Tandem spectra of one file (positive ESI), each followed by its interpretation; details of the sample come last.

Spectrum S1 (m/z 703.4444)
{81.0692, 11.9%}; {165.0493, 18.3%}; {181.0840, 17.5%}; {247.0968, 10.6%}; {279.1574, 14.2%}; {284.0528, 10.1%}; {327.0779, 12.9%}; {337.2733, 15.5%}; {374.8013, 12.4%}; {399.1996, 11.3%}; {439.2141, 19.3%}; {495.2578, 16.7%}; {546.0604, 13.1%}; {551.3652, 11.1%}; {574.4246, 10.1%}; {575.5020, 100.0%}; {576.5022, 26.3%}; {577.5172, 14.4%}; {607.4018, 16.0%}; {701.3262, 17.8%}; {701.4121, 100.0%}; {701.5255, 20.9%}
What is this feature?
Low-mass fragments fit 81.0692 C6H9+. No formula scored well. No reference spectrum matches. Retention 14.1 min.

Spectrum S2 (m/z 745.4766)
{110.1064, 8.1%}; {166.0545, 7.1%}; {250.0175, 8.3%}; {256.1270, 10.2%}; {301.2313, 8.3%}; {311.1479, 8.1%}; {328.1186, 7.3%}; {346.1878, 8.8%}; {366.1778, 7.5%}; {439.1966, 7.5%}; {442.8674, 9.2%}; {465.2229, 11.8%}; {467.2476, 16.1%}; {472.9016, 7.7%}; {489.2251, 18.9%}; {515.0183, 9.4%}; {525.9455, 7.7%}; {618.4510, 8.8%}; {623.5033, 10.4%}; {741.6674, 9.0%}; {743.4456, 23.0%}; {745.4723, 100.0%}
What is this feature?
Ion formula probably C41H71NaO8P+. This ion alone may not settle the call. Retention 14.5 min.

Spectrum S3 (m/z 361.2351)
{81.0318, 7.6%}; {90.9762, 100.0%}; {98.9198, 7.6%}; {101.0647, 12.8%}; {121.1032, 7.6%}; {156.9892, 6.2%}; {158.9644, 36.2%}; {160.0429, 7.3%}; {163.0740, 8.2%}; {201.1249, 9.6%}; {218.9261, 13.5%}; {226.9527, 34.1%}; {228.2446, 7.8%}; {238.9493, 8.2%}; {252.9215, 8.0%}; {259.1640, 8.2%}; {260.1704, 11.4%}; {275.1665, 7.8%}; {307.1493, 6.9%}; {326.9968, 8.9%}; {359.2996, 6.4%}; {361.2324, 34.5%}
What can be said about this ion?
Ion formula probably C20H34NaO4+. A better scan would help confirm this. Some main peaks are unassigned, so the spectrum may be mixed. Retention 14.5 min.

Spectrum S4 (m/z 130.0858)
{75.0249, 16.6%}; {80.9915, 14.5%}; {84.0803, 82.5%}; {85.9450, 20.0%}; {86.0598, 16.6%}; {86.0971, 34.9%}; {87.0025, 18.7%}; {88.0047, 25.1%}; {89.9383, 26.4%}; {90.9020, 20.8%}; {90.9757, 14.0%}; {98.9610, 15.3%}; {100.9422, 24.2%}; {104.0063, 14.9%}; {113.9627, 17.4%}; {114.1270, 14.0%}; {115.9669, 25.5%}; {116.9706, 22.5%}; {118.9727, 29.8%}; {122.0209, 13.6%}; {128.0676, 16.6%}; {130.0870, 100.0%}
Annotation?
Ion formula probably C6H12NO2+. Retention 15.0 min.

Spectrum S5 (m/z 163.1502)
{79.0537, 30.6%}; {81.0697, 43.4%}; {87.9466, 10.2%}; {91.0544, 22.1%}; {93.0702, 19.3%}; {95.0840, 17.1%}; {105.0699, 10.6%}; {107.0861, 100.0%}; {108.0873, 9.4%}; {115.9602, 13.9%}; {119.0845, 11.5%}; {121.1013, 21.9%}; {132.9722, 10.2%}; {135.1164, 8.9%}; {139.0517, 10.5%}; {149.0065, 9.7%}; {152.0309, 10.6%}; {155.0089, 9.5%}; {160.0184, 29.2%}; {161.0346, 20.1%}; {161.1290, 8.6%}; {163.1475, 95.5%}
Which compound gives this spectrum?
Low-mass fragments fit 121.1013 C9H13+, 93.0702 C7H9+, 91.0544 C7H7+. Commonly read as 91.0544 (benzyl or tropylium), though other structures fit. No formula scored well. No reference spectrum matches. Retention 15.0 min.

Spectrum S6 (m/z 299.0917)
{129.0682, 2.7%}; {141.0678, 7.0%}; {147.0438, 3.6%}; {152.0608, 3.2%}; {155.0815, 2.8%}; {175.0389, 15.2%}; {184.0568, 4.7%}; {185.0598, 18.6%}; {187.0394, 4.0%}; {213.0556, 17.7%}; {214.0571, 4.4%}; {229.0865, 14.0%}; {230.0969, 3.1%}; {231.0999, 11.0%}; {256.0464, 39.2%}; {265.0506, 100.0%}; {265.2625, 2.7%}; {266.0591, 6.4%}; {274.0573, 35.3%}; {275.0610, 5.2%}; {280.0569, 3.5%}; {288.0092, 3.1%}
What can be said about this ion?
Ion formula probably C17H15O5+. A better scan would help confirm this. Retention 15.0 min.

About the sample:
Species: Citrus sinensis
Instrument: maXis 4G
Preparation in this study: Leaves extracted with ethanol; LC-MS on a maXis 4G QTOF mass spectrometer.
Extract: ethanol
Method: maXis 4G LC-MS
Material: leaf
Study: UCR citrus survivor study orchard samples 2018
